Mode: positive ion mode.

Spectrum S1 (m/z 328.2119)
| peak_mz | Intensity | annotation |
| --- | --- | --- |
| 311.1843 | 100 |  |
| 265.1791 | 88 | C16H25O3+ (loss of CH5NO2) |
| 199.0595 | 58 | C9H11O5+ |
| 209.1166 | 52 | C12H17O3+ |
| 255.1221 | 42 | C13H19O5+ (loss of C4H11N) |
| 237.1115 | 14 |  |
| 191.1061 | 14 |  |
| 151.0386 | 11 | C8H7O3+ |
| 293.1739 | 11 |  |
| 219.1010 | 8 |  |
| 181.0490 | 7 |  |
| 153.0542 | 5 | C8H9O3+ |
| 169.0491 | 5 | C8H9O4+ |
| 163.0385 | 4 | C9H7O3+ |
| 247.1686 | 4 |  |
| 173.0957 | 3 |  |
| 201.0904 | 2 |  |
Annotation: Likely formula C17H26O5 ([M+NH4]+, ion C17H30NO5+). Eluted at 9.6 min.

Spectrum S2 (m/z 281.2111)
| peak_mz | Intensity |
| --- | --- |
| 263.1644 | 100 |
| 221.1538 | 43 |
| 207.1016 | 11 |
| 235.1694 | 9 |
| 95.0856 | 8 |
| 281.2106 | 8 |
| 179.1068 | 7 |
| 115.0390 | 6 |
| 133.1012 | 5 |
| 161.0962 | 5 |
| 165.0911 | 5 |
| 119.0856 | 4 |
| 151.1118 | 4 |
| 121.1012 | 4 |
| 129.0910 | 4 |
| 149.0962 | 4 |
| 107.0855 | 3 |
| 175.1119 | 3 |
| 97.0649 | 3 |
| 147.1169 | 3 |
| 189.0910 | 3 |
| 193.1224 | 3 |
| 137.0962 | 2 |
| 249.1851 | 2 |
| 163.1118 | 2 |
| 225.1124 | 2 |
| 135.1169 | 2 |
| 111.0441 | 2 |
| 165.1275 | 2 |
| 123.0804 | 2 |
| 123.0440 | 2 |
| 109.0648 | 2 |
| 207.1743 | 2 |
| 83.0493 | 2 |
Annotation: Ion formula probably C17H29O3+. This scan alone may not settle the call. Much of the strong signal is not assigned to this ion. Eluted at 9.7 min.

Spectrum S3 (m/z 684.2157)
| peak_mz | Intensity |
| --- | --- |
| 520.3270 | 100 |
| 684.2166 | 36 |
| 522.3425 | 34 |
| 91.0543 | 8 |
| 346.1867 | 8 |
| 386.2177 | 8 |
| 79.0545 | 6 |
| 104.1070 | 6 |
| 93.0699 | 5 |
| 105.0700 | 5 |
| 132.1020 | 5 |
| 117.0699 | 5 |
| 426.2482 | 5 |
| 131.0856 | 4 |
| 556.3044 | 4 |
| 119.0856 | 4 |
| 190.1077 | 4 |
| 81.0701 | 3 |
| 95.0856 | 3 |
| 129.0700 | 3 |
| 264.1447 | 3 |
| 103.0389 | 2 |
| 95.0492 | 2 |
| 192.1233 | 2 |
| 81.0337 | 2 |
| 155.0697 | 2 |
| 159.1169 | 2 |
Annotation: Fragments with one fitting formula: 132.1020 C6H14NO2+, 117.0699 C9H9+, 105.0700 C8H9+, 104.1070 C5H14NO+, 93.0699 C7H9+, 91.0543 C7H7+, 79.0545 C6H7+. Eluted at 9.7 min.

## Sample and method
Source given for the study: Ocean Environmental Samples
MS platform: Q Exactive
Method: Q Exactive LC-MS
Dataset: 220420 PlumesBlooms EnvMetabOrbi
Tags: Ocean
